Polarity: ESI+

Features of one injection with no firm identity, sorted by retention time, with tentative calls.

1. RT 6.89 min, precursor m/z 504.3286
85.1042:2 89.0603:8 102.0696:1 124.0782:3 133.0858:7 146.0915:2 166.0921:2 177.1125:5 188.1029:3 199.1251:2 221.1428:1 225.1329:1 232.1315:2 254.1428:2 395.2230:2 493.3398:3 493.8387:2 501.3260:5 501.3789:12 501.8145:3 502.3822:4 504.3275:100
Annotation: Fragments with one fitting formula: 146.0915 C5H12N3O2+, 133.0858 C6H13O3+.

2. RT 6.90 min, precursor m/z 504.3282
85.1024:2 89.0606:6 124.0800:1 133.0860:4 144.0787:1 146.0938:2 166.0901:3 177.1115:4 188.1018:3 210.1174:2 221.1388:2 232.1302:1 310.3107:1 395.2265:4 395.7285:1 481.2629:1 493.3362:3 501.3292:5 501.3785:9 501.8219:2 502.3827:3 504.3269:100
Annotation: Fragments with one fitting formula: 133.0860 C6H13O3+.

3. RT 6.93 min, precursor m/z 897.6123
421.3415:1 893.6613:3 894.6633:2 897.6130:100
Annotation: Tentative composition C44H90NaO16+. Another ion of the same compound would help confirm this.

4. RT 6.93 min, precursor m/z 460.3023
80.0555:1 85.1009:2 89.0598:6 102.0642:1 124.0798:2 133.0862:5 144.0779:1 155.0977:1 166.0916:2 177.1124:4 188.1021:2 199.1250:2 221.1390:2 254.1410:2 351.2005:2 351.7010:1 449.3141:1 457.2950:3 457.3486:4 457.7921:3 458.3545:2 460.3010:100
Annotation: Fragments with one fitting formula: 133.0862 C6H13O3+, 89.0598 C4H9O2+, 85.1009 C6H13+.

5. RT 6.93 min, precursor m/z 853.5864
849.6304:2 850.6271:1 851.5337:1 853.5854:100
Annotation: Tentative composition C42H86NaO15+. Another ion of the same compound would help confirm this.

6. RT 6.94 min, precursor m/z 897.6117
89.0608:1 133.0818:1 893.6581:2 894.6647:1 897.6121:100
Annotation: Tentative composition C44H90NaO16+. Another ion of the same compound would help confirm this.

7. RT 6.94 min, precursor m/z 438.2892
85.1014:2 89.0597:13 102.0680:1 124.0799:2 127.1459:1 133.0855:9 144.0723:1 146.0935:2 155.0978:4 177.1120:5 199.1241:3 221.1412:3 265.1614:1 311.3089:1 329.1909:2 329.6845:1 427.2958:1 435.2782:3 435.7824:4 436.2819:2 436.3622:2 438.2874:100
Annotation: Fragments with one fitting formula: 133.0855 C6H13O3+, 89.0597 C4H9O2+, 85.1014 C6H13+.

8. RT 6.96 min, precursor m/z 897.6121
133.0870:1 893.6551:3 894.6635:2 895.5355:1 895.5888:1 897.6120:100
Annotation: Tentative composition C44H90NaO16+. Another ion of the same compound would help confirm this.

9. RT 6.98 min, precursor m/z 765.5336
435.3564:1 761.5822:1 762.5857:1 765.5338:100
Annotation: Tentative composition C38H78NaO13+. Another ion of the same compound would help confirm this.

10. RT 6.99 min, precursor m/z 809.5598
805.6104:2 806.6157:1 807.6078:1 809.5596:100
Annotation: Tentative composition C40H82NaO14+. Another ion of the same compound would help confirm this.

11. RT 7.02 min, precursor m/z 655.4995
85.1005:7[C6H13+] 87.0429:6 89.0594:56[C4H9O2+] 97.1007:6[C7H13+] 99.1176:5[C7H15+] 117.0913:11[C6H13O2+] 133.0869:61 177.1124:36[C8H17O4+] 197.2271:9 221.1378:24[C10H21O5+] 241.2523:5[C16H33O+] 265.1649:9[C12H25O6+] 285.2818:24 286.2839:6 309.1886:8 329.3058:19[C20H41O3+] 353.2171:8[C16H33O8+] 373.3324:6 397.2488:5 459.2836:22 460.2885:7 655.4988:100[C34H71O11+ (precursor)]
Annotation: Ion C34H71O11+, likely [M+H]+ of C34H70O11; structure open. Estimated probability 0.97.
Candidates for C34H70O11 [M+H]+, with the chance of each: CCCCCCCCCCCCCCOCCOCCOCCOCCOCCOCCOCCOCCOCCOCCO 0.47; none of these 0.53

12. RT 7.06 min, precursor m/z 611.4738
85.1009:7[C6H13+] 89.0596:59[C4H9O2+] 99.1174:4[C7H15+] 117.0919:7 133.0863:65[C6H13O3+] 177.1132:58 178.1170:5 197.2253:8[C14H29+] 221.1384:15[C10H21O5+] 241.2538:10 265.1638:7[C12H25O6+] 285.2801:24 286.2805:8 327.1999:4[C14H31O8+] 329.3058:17[C20H41O3+] 330.3138:4 353.2151:4[C16H33O8+] 371.2263:4[C16H35O9+] 415.2531:22[C18H39O10+] 416.2588:5 523.4158:5 611.4732:100[C32H67O10+ (precursor)]
Annotation: [M+H]+ of C32H66O10; probably CCCCCCCCCCCCCCOCCOCCOCCOCCOCCOCCOCCOCCOCCO or a near isomer. Estimated probability 0.72.
Candidates for C32H66O10 [M+H]+, with the chance of each: CCCCCCCCCCCCCCOCCOCCOCCOCCOCCOCCOCCOCCOCCO 0.72; none of these 0.28

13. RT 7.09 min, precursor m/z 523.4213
85.1021:17 89.0602:91 99.1180:7 111.1168:5[C8H15+] 117.0927:5 133.0858:91 134.0886:9 177.1126:55 178.1148:6 197.2243:10 221.1376:12 241.2567:11 265.1660:6 283.1761:6 285.2799:30 286.2827:5 327.2021:45[C14H31O8+] 328.2114:5 329.3079:18 330.3090:5 479.3977:6 523.4202:100[C28H59O8+ (precursor)]
Annotation: Ion C28H59O8+, likely [M+H]+ of C28H58O8; structure open. This scan alone may not settle the call. Estimated probability 0.78.
Candidates for C28H58O8 [M+H]+, with the chance of each: CCCCCCCCCCCCCCOCCOCCOCCOCCOCCOCCOCCO 0.35; CCCCCCCCOCCOCCOCCOCCOCCOCCOCCOCCCCCC 0.03; none of these 0.62

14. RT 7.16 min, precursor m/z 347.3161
85.1020:14[C6H13+] 89.0602:62 99.1180:7 107.0704:5[C4H11O3+] 133.0857:27 151.0967:100[C6H15O4+] 152.0996:5 347.3162:17[C20H43O4+ (precursor)]
Annotation: [M+H]+ of C20H42O4; probably 2-[2-(2-tetradecoxyethoxy)ethoxy]ethanol, CCCCCCCCCCCCCCOCCOCCOCCO or a near isomer. Estimated probability 0.72.
Candidates for C20H42O4 [M+H]+, with the chance of each: 2-[2-(2-tetradecoxyethoxy)ethoxy]ethanol, CCCCCCCCCCCCCCOCCOCCOCCO 0.72; none of these 0.28

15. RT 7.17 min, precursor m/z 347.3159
85.1026:13 89.0597:100 90.0633:5 107.0706:9[C4H11O3+] 113.1298:4 127.1496:8 133.0855:29 151.0965:81[C6H15O4+] 152.1006:8 347.3167:27[C20H43O4+ (precursor)]
Annotation: [M+H]+ of C20H42O4; probably 2-[2-(2-tetradecoxyethoxy)ethoxy]ethanol, CCCCCCCCCCCCCCOCCOCCOCCO or a near isomer. Estimated probability 0.73.
Candidates for C20H42O4 [M+H]+, with the chance of each: 2-[2-(2-tetradecoxyethoxy)ethoxy]ethanol, CCCCCCCCCCCCCCOCCOCCOCCO 0.73; none of these 0.27

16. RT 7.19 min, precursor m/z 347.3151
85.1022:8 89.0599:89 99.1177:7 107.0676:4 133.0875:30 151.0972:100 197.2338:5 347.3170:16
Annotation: The ion is C20H43O4+. This scan alone may not settle the call.

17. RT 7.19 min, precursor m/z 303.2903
85.1010:20[C6H13+] 89.0593:74 107.0704:100[C4H11O3+] 108.0719:7 108.9704:8 121.0951:9 137.1358:6 141.1607:16 148.1230:7 149.1339:7 180.1097:6 185.0734:11 207.0597:10 259.1318:10 259.2426:9 261.1213:6 269.8973:13 282.1557:10 285.2195:6
Annotation: Tentative composition C18H39O3+. This scan alone may not settle the call. Estimated probability 0.76.
Candidates for C18H38O3 [M+H]+, with the chance of each: 2-(2-tetradecoxyethoxy)ethanol, CCCCCCCCCCCCCCOCCOCCO 0.10; 2-methoxy-3-tetradecoxypropan-1-ol, CCCCCCCCCCCCCCOCC(CO)OC 0.06; 2-(2-tetradecan-4-yloxyethoxy)ethanol, CCCCCCCCCCC(CCC)OCCOCCO 0.05; 2-(2-tetradecan-7-yloxyethoxy)ethanol, CCCCCCCC(CCCCCC)OCCOCCO 0.03; 2-[2-(8-ethyldodecan-6-yloxy)ethoxy]ethanol, CCCCCC(CC(CC)CCCC)OCCOCCO 0.03; none of these 0.73

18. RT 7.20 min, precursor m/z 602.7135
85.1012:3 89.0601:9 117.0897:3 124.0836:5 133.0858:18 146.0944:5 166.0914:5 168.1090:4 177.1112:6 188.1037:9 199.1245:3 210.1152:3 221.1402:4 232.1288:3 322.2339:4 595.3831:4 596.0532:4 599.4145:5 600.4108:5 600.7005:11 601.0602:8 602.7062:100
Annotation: Fragments with one fitting formula: 133.0858 C6H13O3+, 89.0601 C4H9O2+, 85.1012 C6H13+.

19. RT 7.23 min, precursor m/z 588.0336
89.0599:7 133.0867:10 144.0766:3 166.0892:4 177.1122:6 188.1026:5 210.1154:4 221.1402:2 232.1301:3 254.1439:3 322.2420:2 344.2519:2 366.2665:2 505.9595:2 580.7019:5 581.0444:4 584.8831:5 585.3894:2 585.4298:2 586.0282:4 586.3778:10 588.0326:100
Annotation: Fragments with one fitting formula: 144.0766 C5H10N3O2+, 89.0599 C4H9O2+.

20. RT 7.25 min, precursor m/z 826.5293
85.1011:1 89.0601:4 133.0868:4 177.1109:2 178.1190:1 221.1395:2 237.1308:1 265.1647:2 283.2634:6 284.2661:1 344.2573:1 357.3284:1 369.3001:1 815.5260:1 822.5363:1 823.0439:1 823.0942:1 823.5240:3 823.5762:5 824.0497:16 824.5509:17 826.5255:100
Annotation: Fragments with one fitting formula: 89.0601 C4H9O2+, 85.1011 C6H13+.

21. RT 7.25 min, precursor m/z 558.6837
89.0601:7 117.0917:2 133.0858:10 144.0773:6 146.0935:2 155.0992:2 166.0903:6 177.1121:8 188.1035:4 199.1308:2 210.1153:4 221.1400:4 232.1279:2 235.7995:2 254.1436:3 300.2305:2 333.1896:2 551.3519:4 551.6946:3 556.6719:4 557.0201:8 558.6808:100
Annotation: Fragments with one fitting formula: 133.0858 C6H13O3+, 89.0601 C4H9O2+.

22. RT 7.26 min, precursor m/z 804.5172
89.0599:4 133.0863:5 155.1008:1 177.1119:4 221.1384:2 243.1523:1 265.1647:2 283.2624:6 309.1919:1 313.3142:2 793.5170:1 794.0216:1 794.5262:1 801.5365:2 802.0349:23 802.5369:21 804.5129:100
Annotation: Fragments with one fitting formula: 133.0863 C6H13O3+, 89.0599 C4H9O2+.
